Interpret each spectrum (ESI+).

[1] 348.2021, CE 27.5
136.0617  9999 C5H6N5+, 348.2028  4389 C17H26N5O3+ precursor, 330.1924  810 C17H24N5O2+ loss of H2O, 81.0704  220
Annotation: C17H26N5O3+; most likely C17H25N5O3 as [M+H]+. No structure assigned. Estimated probability 0.79.
Chance of each structure for C17H25N5O3 [M+H]+: 0.16 O=C(O)CCCCCCCCCCC(=O)Nc1ncnc2nc[nH]c12 (in silico); 0.84 something else

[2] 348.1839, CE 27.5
187.1328  9999 C10H19O3+ loss of C6H11NO2S, 81.0705  7060 C6H9+, 67.0550  4250 C5H7+, 133.1012  4069 C10H13+, 71.0499  3300 C4H7O+, 91.0548  2749 C7H7+, 151.1117  2710 C10H15O+ loss of C6H15NO4S, 201.1484  2661 C11H21O3+ loss of C5H9NO2S, 109.1015  2240 C8H13+, 123.1170  1739 C9H15+, 85.0654  1720 C5H9O+, 105.0702  1610 C8H9+, 169.1223  1550 C10H17O2+ loss of C6H13NO3S, 107.0859  1450 C8H11+
Annotation: Tentative composition C16H30NO5S+. Estimated probability 0.59.

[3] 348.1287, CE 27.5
168.0655  9999 C8H10NO3+ loss of C6H12O6, 69.0706  4121 C5H9+, 140.0704  3911 C7H10NO2+, 210.0760  2130 C10H12NO4+ loss of C4H10O5, 85.0290  1529 C4H5O2+, 186.0760  1460 C8H12NO4+ loss of C6H10O5, 182.0810  1080 C9H12NO3+ loss of C5H10O6, 97.0288  650 C5H5O2+, 112.0760  630 C6H10NO+, 97.0652  620 C6H9O+, 69.0342  410 C4H5O+, 70.0659  360, 95.0497  330, 109.0288  320
Annotation: C14H22NO9+; most likely C14H21NO9 as [M+H]+. No structure assigned. Estimated probability 0.86.

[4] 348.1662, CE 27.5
146.0599  9999 C9H8NO+, 348.1661  9110 C16H22N5O4+ precursor, 70.0658  5541 C4H8N+, 136.0616  1940, 158.0922  1620 C6H12N3O2+ loss of C10H10N2O2, 112.0872  1460 C5H10N3+, 174.0548  1410 C10H8NO2+ loss of C6H14N4O2, 191.0813  1170 C10H11N2O2+ loss of C6H11N3O2, 115.0867  1110 C5H11N2O+, 95.0608  970 C5H7N2+, 331.1396  940, 116.0708  690 C5H10NO2+, 72.0814  560 C4H10N+, 175.1191  500 C6H15N4O2+ loss of C10H7NO2
Annotation: Tentative composition C16H22N5O4+. Likely class: Carboxylic acids and derivatives. Estimated probability 0.55.
Chance of each structure for C16H21N5O4 [M+H]+: 0.13 N=C(N)NCCCC(NC(=O)CC1C(=O)Nc2ccccc21)C(=O)O (in silico); 0.87 something else

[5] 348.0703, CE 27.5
136.0617  9999 C5H6N5+ protonated adenine, 97.0288  810 C5H5O2+, 348.0702  400 C10H15N5O7P+ precursor
Annotation: [M+H]+ of C10H14N5O7P, probably adenosine 5'-monophosphate, Nc1ncnc2c1ncn2C1OC(COP(=O)(O)O)C(O)C1O. Likely class: Purine nucleotides. Estimated probability 0.79.
Chance of each structure for C10H14N5O7P [M+H]+: 0.79 adenosine 5'-monophosphate, Nc1ncnc2c1ncn2C1OC(COP(=O)(O)O)C(O)C1O; 0.05 2'-Adenylic acid, Nc1ncnc2c1ncn2C1OC(CO)C(O)C1OP(=O)(O)O; 0.04 3'-AMP, Nc1ncnc2c1ncn2C1OC(CO)C(OP(=O)(O)O)C1O; 0.03 7-(5-O-phosphono-ribofuranosyl)-7H-purin-2-amine, N=c1nc2ncn(C3OC(COP(=O)(O)O)C(O)C3O)c2c[nH]1; 0.09 something else

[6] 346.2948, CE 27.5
60.0452  9999 C2H6NO+, 282.2791  6669 C18H36NO+ loss of CH2O2 + H2O, 328.2836  3840, 310.2742  3759 C19H36NO2+ loss of 2 H2O, 95.0860  3239 C7H11+, 300.2902  3210 C18H38NO2+ loss of CH2O2, 67.0550  3059 C5H7+, 265.2519  2820, 292.2631  2700 C19H34NO+ loss of 3 H2O, 81.0705  2680 C6H9+, 86.0605  2561 C4H8NO+, 79.0550  2549 C6H7+, 93.0703  2519 C7H9+, 69.0706  2300 C5H9+
Annotation: [M+H]+ of C19H39NO4; a weak lead is N-[(2S,3S,4R)-1,3,4-trihydroxyoctadecan-2-yl]formamide, CCCCCCCCCCCCCCC(O)C(O)C(CO)NC=O or something close to it. Estimated probability 0.50.
Chance of each structure for C19H39NO4 [M+H]+: 0.11 N-[(2S,3S,4R)-1,3,4-trihydroxyoctadecan-2-yl]formamide, CCCCCCCCCCCCCCC(O)C(O)C(CO)NC=O; 0.89 something else

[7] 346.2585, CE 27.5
173.1173  9999 C9H17O3+ loss of C9H19NO2, 67.0550  6791 C5H7+, 109.1015  6430 C8H13+, 81.0705  2259 C6H9+, 275.2005  2120 C18H27O2+ loss of H9NO3, 95.0859  1820 C7H11+, 69.0705  1750 C5H9+, 107.0858  1700 C8H11+, 79.0546  1579 C6H7+, 55.0550  1520 C4H7+, 93.0704  1479 C7H9+, 189.1122  1390 C9H17O4+ loss of C9H19NO, 155.1064  1340 C9H15O2+ loss of C9H21NO3, 97.1016  1210 C7H13+
Annotation: C18H36NO5+; most likely C18H32O5 as [M+NH4]+. No structure assigned. Likely class: Fatty Acyls. Estimated probability 0.86.

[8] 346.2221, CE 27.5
284.1853  9999 C15H26NO4+ loss of C2H6O2, 238.1800  3779 C14H24NO2+ loss of C3H8O4, 266.1749  3010 C15H24NO3+ loss of C2H8O3, 70.0658  2619 C4H8N+, 328.2116  530 C17H30NO5+ loss of H2O, 285.1882  390, 81.0705  320, 116.0708  270, 100.0760  240, 220.1695  240, 67.0550  230, 128.0706  210, 69.9472  200
Annotation: C17H32NO6+; most likely C17H31NO6 as [M+H]+. No structure assigned. Estimated probability 0.75.

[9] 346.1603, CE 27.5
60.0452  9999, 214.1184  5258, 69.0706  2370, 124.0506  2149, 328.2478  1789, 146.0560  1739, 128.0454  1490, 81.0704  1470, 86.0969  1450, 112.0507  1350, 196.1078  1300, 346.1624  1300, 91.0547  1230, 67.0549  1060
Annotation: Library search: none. Formula: undetermined. Precursor loses C5H8O4 to 214.1184. Fragments with one fitting formula: 124.0506 C5H6N3O+, 112.0507 C4H6N3O+, 91.0547 C7H7+, 86.0969 C5H12N+, 81.0704 C6H9+.

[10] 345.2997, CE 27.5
57.0707  9999 C4H9+, 71.0863  7787 C5H11+, 95.0860  6611 C7H11+, 327.2892  6469 C20H39O3+ loss of H2O, 85.1018  4170 C6H13+, 81.0705  3930 C6H9+, 67.0550  3010 C5H7+, 83.0861  2849 C6H11+, 109.1014  2849 C8H13+, 97.1016  2459 C7H13+, 55.0550  1870 C4H7+, 253.2524  1750 C17H33O+ loss of C3H8O3, 69.0706  1720 C5H9+, 123.1167  1160 C9H15+
Annotation: Likely the lipid MG 17:0 (C20H40O4, [M+H]+). Estimated probability 0.78.

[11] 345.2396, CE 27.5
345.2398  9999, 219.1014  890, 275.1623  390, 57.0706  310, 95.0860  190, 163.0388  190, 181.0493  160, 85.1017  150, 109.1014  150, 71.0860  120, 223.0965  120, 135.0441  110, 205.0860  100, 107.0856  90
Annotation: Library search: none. Formula: undetermined. Fragments with one fitting formula: 109.1014 C8H13+, 107.0856 C8H11+, 95.0860 C7H11+, 85.1017 C6H13+, 71.0860 C5H11+.

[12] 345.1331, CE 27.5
137.0596  9999 C8H9O2+, 122.0363  930, 70.0658  460, 191.0702  440 C11H11O3+ loss of C8H10O3, 72.0815  410, 84.0814  410, 265.0862  370, 285.1117  360, 161.0598  350, 94.0417  340, 175.0751  340, 309.1116  340, 253.0857  330, 86.0969  320
Annotation: C19H21O6+; most likely C19H20O6 as [M+H]+. No structure assigned. Estimated probability 0.71.

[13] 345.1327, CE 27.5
137.0596  9999 C8H9O2+, 345.1305  1899 C19H21O6+ precursor, 122.0364  850, 132.0444  610, 70.0658  420, 94.0418  420, 84.0814  400, 191.0699  400 C11H11O3+ loss of C8H10O3, 161.0598  370, 253.0870  340, 265.0855  340, 285.1124  320, 309.1111  320, 175.0758  310
Annotation: C19H21O6+; most likely C19H20O6 as [M+H]+. No structure assigned. Estimated probability 0.70.

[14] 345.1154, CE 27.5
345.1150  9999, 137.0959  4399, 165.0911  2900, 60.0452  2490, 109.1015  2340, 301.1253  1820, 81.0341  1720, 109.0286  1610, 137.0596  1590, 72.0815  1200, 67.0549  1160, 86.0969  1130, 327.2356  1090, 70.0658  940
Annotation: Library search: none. Formula: undetermined. Fragments with one fitting formula: 137.0959 C9H13O+, 109.1015 C8H13+, 109.0286 C6H5O2+, 86.0969 C5H12N+, 81.0341 C5H5O+.

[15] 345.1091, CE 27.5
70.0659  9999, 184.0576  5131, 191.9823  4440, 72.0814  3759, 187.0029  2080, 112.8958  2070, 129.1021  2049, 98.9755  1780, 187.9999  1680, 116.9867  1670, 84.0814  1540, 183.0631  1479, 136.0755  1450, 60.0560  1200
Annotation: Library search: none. Formula: undetermined. Fragments with one fitting formula: 129.1021 C6H13N2O+, 84.0814 C5H10N+.

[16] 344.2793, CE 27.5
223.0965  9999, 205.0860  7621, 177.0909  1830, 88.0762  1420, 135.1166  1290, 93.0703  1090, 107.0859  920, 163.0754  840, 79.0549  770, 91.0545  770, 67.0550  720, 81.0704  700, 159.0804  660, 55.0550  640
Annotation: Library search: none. Formula: undetermined. Fragments with one fitting formula: 107.0859 C8H11+, 93.0703 C7H9+, 91.0545 C7H7+, 88.0762 C4H10NO+, 81.0704 C6H9+, 79.0549 C6H7+.

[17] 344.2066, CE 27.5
158.0811  9999 C7H12NO3+ loss of C10H18O3, 112.0759  6547 C6H10NO+, 84.0813  3049 C5H10N+, 70.0658  620 C4H8N+, 130.0864  510 C6H12NO2+, 86.0969  480 C5H12N+, 344.2064  450 C17H30NO6+ precursor, 72.0815  310, 159.0845  270, 185.1649  250, 81.0341  220, 95.0860  220, 137.0958  210
Annotation: Tentative composition C17H30NO6+. Estimated probability 0.57.

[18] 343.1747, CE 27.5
163.1116  9999 C11H15O+ loss of C6H12O6, 85.0289  7641 C4H5O2+, 181.1221  7109 C11H17O2+ loss of C6H10O5, 125.0598  3191 C7H9O2+, 95.0496  3081 C6H7O+, 97.0288  2661 C5H5O2+, 69.0342  2459 C4H5O+, 145.0491  1980 C6H9O4+ loss of C11H18O3, 145.1012  1880 C11H13+ loss of C6H14O7, 107.0856  1870 C8H11+, 127.0390  1760 C6H7O3+, 93.0702  1470 C7H9+, 81.0340  1300 C5H5O+, 121.1011  1210 C9H13+
Annotation: C17H27O7+; most likely C17H26O7 as [M+H]+. No structure assigned. Estimated probability 0.75.
Chance of each structure for C17H26O7 [M+H]+: 0.13 Jasmolone glucoside, CCC=CCC1=C(C)C(OC2OC(CO)C(O)C(O)C2O)CC1=O; 0.87 something else

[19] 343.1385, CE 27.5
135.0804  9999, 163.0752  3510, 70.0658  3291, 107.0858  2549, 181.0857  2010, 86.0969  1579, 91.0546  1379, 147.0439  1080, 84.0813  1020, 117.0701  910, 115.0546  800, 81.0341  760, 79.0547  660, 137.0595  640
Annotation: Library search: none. Formula: undetermined. Precursor loses C6H10O5 to 181.0857, C6H12O6 to 163.0752. Fragments with one fitting formula: 135.0804 C9H11O+, 117.0701 C9H9+, 115.0546 C9H7+, 107.0858 C8H11+, 91.0546 C7H7+, 86.0969 C5H12N+, 84.0813 C5H10N+, 81.0341 C5H5O+, 79.0547 C6H7+.

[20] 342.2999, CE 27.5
86.0606  9999 C4H8NO+, 104.0709  1860 C4H10NO2+, 87.0446  1490 C4H7O2+, 57.0706  800 C4H9+, 71.0862  450 C5H11+, 69.0342  320, 95.0860  320, 342.2992  300 C20H40NO3+ precursor, 67.0549  240, 81.0705  240, 283.2630  210
Annotation: [M+H]+ of C20H39NO3; a weak lead is GABA-C16:0, CCCCCCCCCCCCCCCC(=O)NCCCC(=O)O or something close to it. Likely class: Fatty Acyls. Estimated probability 0.69.
Chance of each structure for C20H39NO3 [M+H]+: 0.69 GABA-C16:0, CCCCCCCCCCCCCCCC(=O)NCCCC(=O)O; 0.31 something else

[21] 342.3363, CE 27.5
283.2629  9999 C18H35O2+ loss of C3H9N, 342.3354  3830 C21H44NO2+ precursor, 57.0707  2130 C4H9+, 71.0862  1100 C5H11+, 230.2481  480 C14H32NO+ loss of C7H12O, 85.1018  450 C6H13+, 95.0860  420 C7H11+, 174.1855  390, 83.0861  330, 284.2670  330, 67.0550  320, 81.0704  300, 62.0607  290, 69.0705  290
Annotation: Likely hexadecanoylcholine, CCCCCCCCCCCCCCCC(=O)OCC[N+](C)(C)C or a close isomer (C21H44NO2, [M]+). Likely class: Organonitrogen compounds. Estimated probability 0.71.
Chance of each structure for C21H44NO2 [M]+: 0.71 hexadecanoylcholine, CCCCCCCCCCCCCCCC(=O)OCC[N+](C)(C)C; 0.29 something else

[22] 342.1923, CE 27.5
91.0547  9999 C7H7+, 342.1923  5600 C18H24N5O2+ precursor, 226.1086  2430 C12H12N5+ loss of C6H12O2, 324.1817  1629 C18H22N5O+ loss of H2O, 216.1593  790, 198.1488  520 C11H20NO2+ loss of C7H4N4, 148.0617  390
Annotation: [M+H]+ of C18H23N5O2; best candidate, uncertain: Fenethylline, CC(Cc1ccccc1)NCCn1cnc2c1c(=O)n(C)c(=O)n2C. Estimated probability 0.53.
Chance of each structure for C18H23N5O2 [M+H]+: 0.53 Fenethylline, CC(Cc1ccccc1)NCCn1cnc2c1c(=O)n(C)c(=O)n2C; 0.47 something else

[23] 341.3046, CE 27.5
341.3049  9999 C21H41O3+ precursor, 57.0707  4160 C4H9+, 71.0862  3601 C5H11+, 95.0860  1880 C7H11+, 85.1016  1639 C6H13+, 57.0342  1510 C3H5O+, 81.0704  1240 C6H9+, 67.0549  960 C5H7+, 109.1012  940 C8H13+, 97.1015  930 C7H13+, 69.0705  860 C5H9+, 83.0863  670 C6H11+, 55.0550  420 C4H7+, 111.1170  410 C8H15+
Annotation: Likely the lipid MG 18:0 (C21H42O4, [M+H-H2O]+). Estimated probability 0.81.

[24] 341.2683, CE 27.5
277.2164  9999 C18H29O2+ loss of C2H8O2, 81.0705  7729 C6H9+, 67.0550  6308 C5H7+, 79.0551  4528 C6H7+, 93.0702  4499 C7H9+, 71.0861  4489 C5H11+, 295.2260  4030, 55.0551  4021 C4H7+, 91.0544  3940 C7H7+, 95.0860  3701 C7H11+, 55.0187  3401 C3H3O+, 99.0810  3391 C6H11O+, 111.0805  3191 C7H11O+, 133.1011  2981 C10H13+
Annotation: C20H37O4+; most likely C20H36O4 as [M+H]+. No structure assigned. Estimated probability 0.82.
Chance of each structure for C20H36O4 [M+H]+: 0.43 dimethyl (E)-octadec-9-enedioate, COC(=O)CCCCCCCC=CCCCCCCCC(=O)OC; 0.57 something else

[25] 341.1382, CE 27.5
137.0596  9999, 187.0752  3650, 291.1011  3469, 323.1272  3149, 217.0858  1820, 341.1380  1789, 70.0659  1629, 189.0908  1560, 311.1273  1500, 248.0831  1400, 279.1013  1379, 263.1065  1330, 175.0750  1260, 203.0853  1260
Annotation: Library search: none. Formula: undetermined.

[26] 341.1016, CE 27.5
313.1067  9999, 341.1014  6020 C19H17O6+ precursor, 191.0702  2671 C11H11O3+ loss of C8H6O3, 281.0807  2120 C17H13O4+ loss of C2H4O2, 269.0805  2049 C16H13O4+ loss of C3H4O2, 137.0596  1930 C8H9O2+, 297.0755  1750 C17H13O5+ loss of C2H4O, 163.0388  1710 C9H7O3+ loss of C10H10O3, 266.0572  1600 C16H10O4+•, 310.0828  1290, 309.0754  1200 C18H13O5+ loss of CH4O, 295.0599  1130 C17H11O5+ loss of C2H6O, 147.0439  1080 C9H7O2+ loss of C10H10O4, 267.0650  890 C16H11O4+ loss of C3H6O2
Annotation: Composition C19H17O6+; not identified further. Likely class: Isoflavonoids. Estimated probability 1.00.

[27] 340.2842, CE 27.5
60.0452  9999 C2H6NO+, 340.2839  3930 C20H38NO3+ precursor, 284.1726  1750, 67.0550  1030 C5H7+, 81.0705  1030 C6H9+, 91.0545  870 C7H7+, 95.0861  770 C7H11+, 121.1013  770 C9H13+, 93.0705  740 C7H9+, 79.0546  710 C6H7+, 322.2747  710 C20H36NO2+ loss of H2O, 304.2625  680, 149.0233  650, 105.0697  630 C8H9+
Annotation: C20H38NO3+; most likely C20H37NO3 as [M+H]+. No structure assigned. Estimated probability 0.86.

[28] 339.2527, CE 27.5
275.2004  9999 C18H27O2+ loss of C2H8O2, 293.2109  9389 C18H29O3+ loss of C2H6O, 95.0496  9340 C6H7O+, 223.1328  8451 C13H19O3+ loss of C7H16O, 55.0551  7031 C4H7+, 149.0962  4628 C10H13O+ loss of C10H22O3, 107.0859  4370 C8H11+, 83.0861  4289 C6H11+, 67.0550  4089 C5H7+, 93.0704  3930 C7H9+, 79.0549  3601 C6H7+, 81.0705  3479 C6H9+, 163.1118  3459 C11H15O+ loss of C9H20O3, 125.0963  3320 C8H13O+
Annotation: Tentatively the lipid FA 18:3;O2 ethyl ester (C20H34O4, [M+H]+). Estimated probability 0.76.

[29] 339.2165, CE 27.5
283.1692  9999, 159.0803  8031 C11H11O+ loss of C8H20O4, 125.0962  6757 C8H13O+, 119.0857  5908 C9H11+, 81.0705  4360 C6H9+, 271.1689  4260 C18H23O2+ loss of CH8O3, 93.0704  4121 C7H9+, 91.0547  4108 C7H7+, 97.1015  3859 C7H13+, 55.0550  3510 C4H7+, 289.1787  3501, 147.1165  2971 C11H15+ loss of C8H16O5, 67.0550  2690 C5H7+, 83.0862  2690 C6H11+
Annotation: Tentative composition C19H31O5+. Estimated probability 0.83.
Chance of each structure for C19H30O5 [M+H]+: 0.14 Shiromodiol diacetate, CC(=O)OC1CC(C)=CCCC2(C)OC2C(OC(C)=O)C1C(C)C; 0.86 something else

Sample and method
Study organism: Passiflora edulis
Acquired on: Q Exactive
Project: Reference metabolome of Passiflora edulis, several tissues, redundant spectra removed
